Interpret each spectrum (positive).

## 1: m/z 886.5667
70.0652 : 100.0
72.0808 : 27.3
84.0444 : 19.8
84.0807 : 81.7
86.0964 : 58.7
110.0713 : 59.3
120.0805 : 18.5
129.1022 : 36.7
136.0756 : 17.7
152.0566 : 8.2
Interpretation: Low-mass fragments fit 136.0756 C8H10NO+, 129.1022 C6H13N2O+, 120.0805 C8H10N+, 110.0713 C5H8N3+, 86.0964 C5H12N+, 84.0807 C5H10N+, 84.0444 C4H6NO+, 72.0808 C4H10N+, 70.0652 C4H8N+. Often a marker: 136.0756 (tyrosine immonium), 120.0805 (phenylalanine immonium), 110.0713 (histidine immonium); isomers are possible. Observed at 6.2 min.

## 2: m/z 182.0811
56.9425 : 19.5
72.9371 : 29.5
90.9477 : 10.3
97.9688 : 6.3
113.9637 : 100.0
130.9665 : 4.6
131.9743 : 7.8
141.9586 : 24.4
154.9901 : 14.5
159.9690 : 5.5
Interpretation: Tentative composition C9H12NO3+. Much of the strong signal is not assigned to this ion. Observed at 3.4 min.

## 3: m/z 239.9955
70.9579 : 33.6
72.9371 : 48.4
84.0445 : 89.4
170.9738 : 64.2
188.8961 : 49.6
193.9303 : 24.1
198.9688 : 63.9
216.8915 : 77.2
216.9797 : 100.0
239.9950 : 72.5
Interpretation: Likely inorganic or metal-containing ion. Confidence 0.80. Observed at 6.8 min.

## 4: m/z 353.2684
67.0544 : 88.6 <C5H7+>
79.0543 : 37.8 <C6H7+>
81.0699 : 95.8 <C6H9+>
93.0699 : 52.1 <C7H9+>
95.0855 : 73.7 <C7H11+>
107.0855 : 39.0 <C8H11+>
109.1012 : 37.0 <C8H13+>
243.2106 : 31.5 <C18H27+ (loss of C3H10O4)>
261.2213 : 100.0 <C18H29O+ (loss of C3H8O3)>
353.2706 : 38.2 <precursor>
Interpretation: Tentatively the lipid MG 18:3 (C21H36O4, [M+H]+). Confidence 0.57. Observed at 3.1 min.

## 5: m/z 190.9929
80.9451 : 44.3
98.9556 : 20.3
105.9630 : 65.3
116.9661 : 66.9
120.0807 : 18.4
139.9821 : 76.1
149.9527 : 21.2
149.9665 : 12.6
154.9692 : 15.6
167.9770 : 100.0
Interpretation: Likely inorganic or metal-containing ion. Confidence 0.80. Observed at 7.5 min.

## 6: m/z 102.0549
56.0498 : 100.0 <C3H6N+ (loss of CH2O2)>
57.0702 : 28.1
58.0654 : 29.9 <C3H8N+ (loss of CO2)>
59.0606 : 23.4
60.0447 : 33.6 <C2H6NO+ (loss of C2H2O)>
60.0640 : 19.8
72.0808 : 20.8
84.0444 : 20.4 <C4H6NO+ (loss of H2O)>
85.0284 : 96.1 <C4H5O2+ (loss of NH3)>
102.0550 : 31.7 <precursor>
Interpretation: Ion C4H8NO2+, likely [M+H]+ of C4H7NO2; structure open. Confidence 0.76. Observed at 4.9 min.

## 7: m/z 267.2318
55.0546 : 51.5 <C4H7+>
57.0702 : 45.8 <C4H9+>
67.0543 : 67.7 <C5H7+>
69.0700 : 72.0 <C5H9+ (loss of C12H22O2)>
81.0699 : 100.0 <C6H9+ (loss of C11H22O2)>
93.0698 : 44.3 <C7H9+ (loss of C10H22O2)>
95.0855 : 84.5 <C7H11+ (loss of C10H20O2)>
98.9840 : 46.2
217.1949 : 91.0 <C16H25+ (loss of CH6O2)>
235.2057 : 90.1 <C16H27O+ (loss of CH4O)>
Interpretation: Composition C17H31O2+; not identified further. Confidence 1.00. Observed at 3.1 min.

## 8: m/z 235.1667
57.0702 : 37.3 <C4H9+ (loss of C7H10N6)>
58.9952 : 24.7
70.0652 : 30.6 <C4H8N+ (loss of C7H11N5)>
83.0602 : 23.2 <C4H7N2+ (loss of C7H12N4)>
97.0760 : 28.3 <C5H9N2+ (loss of C6H10N4)>
110.0713 : 33.9 <C5H8N3+ (loss of C6H11N3)>
111.0916 : 28.3 <C6H11N2+ (loss of C5H8N4)>
112.0870 : 37.4 <C5H10N3+ (loss of C6H9N3)>
124.0873 : 33.5 <C6H10N3+ (loss of C5H9N3)>
235.1693 : 100.0 <precursor>
Interpretation: Tentative composition C11H19N6+. This ion alone may not settle the call. Confidence 0.79. Observed at 4.9 min.

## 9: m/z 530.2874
67.0544 : 34.6 <C5H7+>
79.0543 : 22.3 <C6H7+>
81.0700 : 25.9 <C6H9+>
91.0543 : 26.8 <C7H7+>
93.0699 : 24.1 <C7H9+>
95.0856 : 18.8 <C7H11+>
103.0390 : 15.5 <C4H7O3+>
104.1070 : 15.2 <C5H14NO+>
105.0700 : 15.2 <C8H9+>
389.3063 : 100.0
Interpretation: Tentative composition C26H45NO8P+. Confidence 0.60. Observed at 3.0 min.

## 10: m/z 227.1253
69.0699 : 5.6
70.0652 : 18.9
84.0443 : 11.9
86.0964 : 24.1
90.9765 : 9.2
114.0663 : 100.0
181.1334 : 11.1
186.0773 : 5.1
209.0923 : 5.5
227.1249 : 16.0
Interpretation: Possibly a dimer of the ion at 114.0663. Formula candidates: C8H15N6O2+, score 0.12. Low-mass fragments fit 114.0663 C4H8N3O+, 86.0964 C5H12N+, 70.0652 C4H8N+, 69.0699 C5H9+. Often a marker: 86.0964 (leucine or isoleucine immonium), 70.0652 (proline immonium); isomers are possible. Observed at 3.9 min.

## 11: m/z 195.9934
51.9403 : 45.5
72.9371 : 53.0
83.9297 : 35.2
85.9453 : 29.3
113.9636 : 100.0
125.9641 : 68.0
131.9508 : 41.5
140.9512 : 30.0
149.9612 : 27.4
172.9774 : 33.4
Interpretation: Likely inorganic or metal-containing ion. Confidence 0.80. Observed at 2.7 min.

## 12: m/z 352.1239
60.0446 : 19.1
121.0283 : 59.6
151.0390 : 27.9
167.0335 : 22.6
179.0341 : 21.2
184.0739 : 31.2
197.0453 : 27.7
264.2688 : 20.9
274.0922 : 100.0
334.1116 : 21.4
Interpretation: Low-mass fragments fit 60.0446 C2H6NO+. Observed at 5.8 min.

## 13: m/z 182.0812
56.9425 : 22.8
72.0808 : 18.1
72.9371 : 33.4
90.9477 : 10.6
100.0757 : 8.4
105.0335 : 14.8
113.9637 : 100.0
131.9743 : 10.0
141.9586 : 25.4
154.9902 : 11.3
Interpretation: Tentative composition C9H12NO3+. Much of the strong signal is not assigned to this ion. Observed at 2.9 min.

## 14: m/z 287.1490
69.0336 : 15.3 <C4H5O+>
92.0494 : 4.1
108.0443 : 10.2
113.0597 : 100.0 <C6H9O2+ (loss of C8H14O4)>
156.0113 : 12.5
Interpretation: Tentatively C=C(C)C(=O)OCCOCCOCCOC(=O)C(=C)C (C14H22O6, [M+H]+). Confidence 0.62. Observed at 2.7 min.
Chance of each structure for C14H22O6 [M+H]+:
  C=C(C)C(=O)OCCOCCOCCOC(=O)C(=C)C 0.62
  C=C(C)C(=O)OC(C)OCCOC(C)OC(=O)C(=C)C 0.07
  none of these 0.31

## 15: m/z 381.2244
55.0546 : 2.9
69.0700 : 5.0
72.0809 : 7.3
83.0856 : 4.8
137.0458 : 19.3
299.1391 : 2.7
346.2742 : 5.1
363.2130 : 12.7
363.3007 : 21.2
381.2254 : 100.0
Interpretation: Composition C19H34NaO6+; not identified further. This ion alone may not settle the call. Observed at 2.6 min.

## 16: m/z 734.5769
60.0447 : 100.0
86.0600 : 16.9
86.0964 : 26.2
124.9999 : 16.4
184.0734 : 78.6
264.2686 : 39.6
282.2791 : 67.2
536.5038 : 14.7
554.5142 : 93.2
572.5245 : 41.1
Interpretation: Neutral losses: C6H10O5 to 572.5245, C6H12O6 to 554.5142. Low-mass fragments fit 86.0964 C5H12N+, 86.0600 C4H8NO+, 60.0447 C2H6NO+. Observed at 3.8 min.

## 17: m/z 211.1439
55.0546 : 16.7 <C4H7+ (loss of C7H12N2O2)>
67.0544 : 18.0 <C5H7+ (loss of C6H12N2O2)>
70.0652 : 58.6 <C4H8N+ (loss of C7H11NO2)>
81.0699 : 17.6 <C6H9+ (loss of C5H10N2O2)>
86.0964 : 64.0 <C5H12N+ (loss of C6H7NO2)>
95.0855 : 26.9 <C7H11+ (loss of C4H8N2O2)>
98.0601 : 28.6 <C5H8NO+ (loss of C6H11NO)>
109.1012 : 13.5 <C8H13+ (loss of C3H6N2O2)>
175.1478 : 12.6
211.1444 : 100.0 <precursor>
Interpretation: Likely Cyclo(proline-leucine), CC(C)CC1NC(=O)C2CCCN2C1=O or a close isomer (C11H18N2O2, [M+H]+). Confidence 0.83. Observed at 2.7 min.
Chance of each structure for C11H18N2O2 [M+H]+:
  Cyclo(proline-leucine), CC(C)CC1NC(=O)C2CCCN2C1=O 0.48
  none of these 0.52

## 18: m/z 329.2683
55.0546 : 55.2 <C4H7+>
67.0544 : 75.8 <C5H7+>
69.0700 : 71.7 <C5H9+>
81.0699 : 100.0 <C6H9+>
93.0699 : 62.6 <C7H9+>
95.0855 : 70.3 <C7H11+>
121.1012 : 84.2 <C9H13+>
135.1169 : 64.1 <C10H15+ (loss of C9H22O4)>
219.2108 : 90.5 <C16H27+ (loss of C3H10O4)>
237.2213 : 81.3 <C16H29O+ (loss of C3H8O3)>
Interpretation: Tentatively the lipid MG 16:1 (C19H36O4, [M+H]+). Confidence 0.52. Observed at 3.1 min.

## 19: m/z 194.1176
58.0654 : 20.1 <C3H8N+ (loss of C8H8O2)>
105.0699 : 9.6 <C8H9+ (loss of C3H7NO2)>
107.0492 : 16.8 <C7H7O+ (loss of C4H9NO)>
108.9610 : 27.1
120.0808 : 69.0 <C8H10N+ (loss of C3H6O2)>
135.0441 : 77.5 <C8H7O2+ (loss of C3H9N)>
148.0756 : 14.3 <C9H10NO+ (loss of C2H6O)>
148.1120 : 20.1 <C10H14N+ (loss of CH2O2)>
152.9511 : 10.5
194.1173 : 100.0 <precursor>
Interpretation: Ion C11H16NO2+, likely [M+H]+ of C11H15NO2; structure open. Confidence 0.82. Observed at 2.8 min.

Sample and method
Sample origin: Mus musculus
MS platform: Q Exactive
This injection: health: healthy; material: small intestine tissue; treatment: uninfected control; setting: ileum; time: 12 days post infection; distance from anus: 10 cm; method: C8 reverse phase, positive mode, Q Exactive ddMS2
Study: Mice GIMap Small-Intestine Positive
